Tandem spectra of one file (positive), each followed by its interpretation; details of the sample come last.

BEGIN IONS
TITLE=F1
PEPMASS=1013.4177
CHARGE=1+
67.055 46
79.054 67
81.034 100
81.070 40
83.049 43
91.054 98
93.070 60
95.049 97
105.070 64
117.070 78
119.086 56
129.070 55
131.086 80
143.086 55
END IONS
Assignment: By mass alone: 143.086 C11H11+, 131.086 C10H11+, 129.070 C10H9+, 119.086 C9H11+, 117.070 C9H9+, 105.070 C8H9+, 95.049 C6H7O+, 93.070 C7H9+, 91.054 C7H7+, 83.049 C5H7O+, 81.070 C6H9+, 81.034 C5H5O+, 79.054 C6H7+, 67.055 C5H7+. Commonly read as 91.054 (benzyl or tropylium), though other structures fit. It comes off at 343 s.

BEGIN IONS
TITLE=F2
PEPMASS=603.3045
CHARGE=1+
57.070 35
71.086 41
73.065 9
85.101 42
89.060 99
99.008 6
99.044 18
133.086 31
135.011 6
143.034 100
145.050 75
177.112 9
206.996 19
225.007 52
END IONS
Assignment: Best ion formula, uncertain: C26H51O13S+. Confidence 0.82. It comes off at 344 s.
Annotated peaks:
225.007 C6H9O7S+
206.996 C6H7O6S+
145.050 C6H9O4+
143.034 C6H7O4+
135.011 C4H7O3S+
99.044 C5H7O2+
99.008 C4H3O3+
89.060 C4H9O2+
85.101 C6H13+
73.065 C4H9O+
71.086 C5H11+
57.070 C4H9+

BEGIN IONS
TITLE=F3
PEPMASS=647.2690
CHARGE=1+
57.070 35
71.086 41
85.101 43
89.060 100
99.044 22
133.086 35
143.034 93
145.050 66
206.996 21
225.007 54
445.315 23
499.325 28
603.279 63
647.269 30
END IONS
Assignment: Losses from the precursor: CO2 to 603.279. By mass alone: 145.050 C6H9O4+, 143.034 C6H7O4+, 99.044 C5H7O2+, 89.060 C4H9O2+, 85.101 C6H13+, 71.086 C5H11+, 57.070 C4H9+. Commonly read as 89.060 (polyethylene glycol unit), though other structures fit. Formula candidates: C28H48NaO13S+ (94% of fragment height). It comes off at 344 s.

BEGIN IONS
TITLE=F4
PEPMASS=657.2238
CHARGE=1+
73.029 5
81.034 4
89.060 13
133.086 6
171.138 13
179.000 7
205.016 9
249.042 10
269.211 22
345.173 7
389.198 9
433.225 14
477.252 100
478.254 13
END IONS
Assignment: By mass alone: 171.138 C10H19O2+, 89.060 C4H9O2+. It comes off at 344 s.

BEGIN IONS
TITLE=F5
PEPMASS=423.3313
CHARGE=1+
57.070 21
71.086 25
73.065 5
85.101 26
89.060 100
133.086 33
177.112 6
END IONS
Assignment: [M+H]+ of C22H46O7; a weak lead is CCCCCCCCCCOCCOCCOCCOCCOCCOCCO or something close to it. Likely class: Organooxygen compounds. Confidence 0.60. It comes off at 344 s.
Ranked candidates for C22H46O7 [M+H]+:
CCCCCCCCCCOCCOCCOCCOCCOCCOCCO, p=0.60
other, p=0.40
Annotated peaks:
89.060 C4H9O2+
85.101 C6H13+
73.065 C4H9O+
71.086 C5H11+
57.070 C4H9+

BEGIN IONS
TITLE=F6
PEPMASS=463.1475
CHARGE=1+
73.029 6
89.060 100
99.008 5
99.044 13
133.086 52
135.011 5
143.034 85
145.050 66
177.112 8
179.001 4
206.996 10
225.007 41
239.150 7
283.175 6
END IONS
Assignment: [M+H]+ of C16H30O13S; a weak lead is O=C(O)CC(C(=O)OCCOCCOCCOCCOCCOCCO)S(=O)(=O)O or something close to it. Confidence 0.52. It comes off at 345 s.
Ranked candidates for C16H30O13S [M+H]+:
O=C(O)CC(C(=O)OCCOCCOCCOCCOCCOCCO)S(=O)(=O)O, p=0.46
O=C(CC(C(=O)O)S(=O)(=O)O)OCCOCCOCCOCCOCCOCCO (in silico), p=0.03
other, p=0.51
Annotated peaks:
283.175 C12H27O7+
239.150 C10H23O6+
225.007 C6H9O7S+
206.996 C6H7O6S+
179.001 C5H7O5S+
145.050 C6H9O4+
143.034 C6H7O4+
135.011 C4H7O3S+
99.044 C5H7O2+
99.008 C4H3O3+
89.060 C4H9O2+
73.029 C3H5O2+

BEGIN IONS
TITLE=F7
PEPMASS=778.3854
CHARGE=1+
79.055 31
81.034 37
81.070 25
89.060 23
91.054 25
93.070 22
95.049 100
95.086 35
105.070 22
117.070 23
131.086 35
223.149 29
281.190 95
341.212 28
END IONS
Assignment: Best ion formula, uncertain: C36H60NO17+. Confidence 0.56. It comes off at 345 s.
Annotated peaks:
341.212 C22H29O3+
281.190 C20H25O+
223.149 C17H19+
131.086 C10H11+
117.070 C9H9+
105.070 C8H9+
95.086 C7H11+
95.049 C6H7O+
93.070 C7H9+
91.054 C7H7+
89.060 C4H9O2+
81.070 C6H9+
81.034 C5H5O+
79.055 C6H7+

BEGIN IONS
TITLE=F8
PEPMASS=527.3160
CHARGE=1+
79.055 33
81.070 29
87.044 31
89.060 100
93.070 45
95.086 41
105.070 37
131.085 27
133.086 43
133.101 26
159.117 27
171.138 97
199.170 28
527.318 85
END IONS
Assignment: By mass alone: 171.138 C10H19O2+, 159.117 C12H15+, 131.085 C10H11+, 105.070 C8H9+, 95.086 C7H11+, 93.070 C7H9+, 89.060 C4H9O2+, 87.044 C4H7O2+, 81.070 C6H9+, 79.055 C6H7+. Commonly read as 89.060 (polyethylene glycol unit), though other structures fit. It comes off at 345 s.

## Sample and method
Species: Homo sapiens
Instrument: Q Exactive
Swab type: S1
Method: C18 RP-UHPLC Q Exactive positive
Material: feces
Extract: 50% methanol
Project: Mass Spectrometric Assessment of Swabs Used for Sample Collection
Keywords: Swab, metabolomics, GNPS, feces
